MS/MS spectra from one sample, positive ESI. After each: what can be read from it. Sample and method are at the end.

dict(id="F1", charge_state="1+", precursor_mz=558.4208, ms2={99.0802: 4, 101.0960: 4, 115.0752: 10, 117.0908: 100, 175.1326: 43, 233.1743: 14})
[M+NH4]+ of C27H56O10; best candidate, uncertain: PPG (9), CC(O)COC(C)COC(C)COC(C)COC(C)COC(C)COC(C)COC(C)COC(C)CO. Class: Organooxygen compounds. Observed at 8.4 min.
Fragment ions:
  233.1743 C12H25O4+
  175.1326 C9H19O3+
  117.0908 C6H13O2+
  115.0752 C6H11O2+
  101.0960 C6H13O+
  99.0802 C6H11O+
Possible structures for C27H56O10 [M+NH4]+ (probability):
  PPG (9), CC(O)COC(C)COC(C)COC(C)COC(C)COC(C)COC(C)COC(C)COC(C)CO: 0.67
  other: 0.33

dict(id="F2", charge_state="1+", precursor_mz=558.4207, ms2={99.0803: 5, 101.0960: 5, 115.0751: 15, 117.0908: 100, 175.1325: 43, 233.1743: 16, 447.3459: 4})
[M+NH4]+ of C27H56O10; best candidate, uncertain: PPG (9), CC(O)COC(C)COC(C)COC(C)COC(C)COC(C)COC(C)COC(C)COC(C)CO. Class: Organooxygen compounds. Observed at 8.5 min.
Fragment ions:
  233.1743 C12H25O4+
  175.1325 C9H19O3+
  117.0908 C6H13O2+
  115.0751 C6H11O2+
  101.0960 C6H13O+
  99.0803 C6H11O+
Possible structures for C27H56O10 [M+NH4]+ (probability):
  PPG (9), CC(O)COC(C)COC(C)COC(C)COC(C)COC(C)COC(C)COC(C)COC(C)CO: 0.67
  other: 0.33

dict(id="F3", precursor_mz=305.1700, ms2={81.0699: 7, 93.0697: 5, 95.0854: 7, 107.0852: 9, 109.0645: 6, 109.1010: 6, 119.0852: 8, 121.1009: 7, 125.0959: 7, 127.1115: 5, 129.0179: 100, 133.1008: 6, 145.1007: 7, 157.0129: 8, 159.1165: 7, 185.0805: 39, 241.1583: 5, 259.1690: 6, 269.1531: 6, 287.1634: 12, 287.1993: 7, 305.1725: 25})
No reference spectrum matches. Formula: undetermined. Fragments with one fitting formula: 129.0179 C5H5O4+, 127.1115 C8H15O+, 125.0959 C8H13O+, 109.1010 C8H13+, 109.0645 C7H9O+, 107.0852 C8H11+, 95.0854 C7H11+, 93.0697 C7H9+, 81.0699 C6H9+. Observed at 8.5 min.
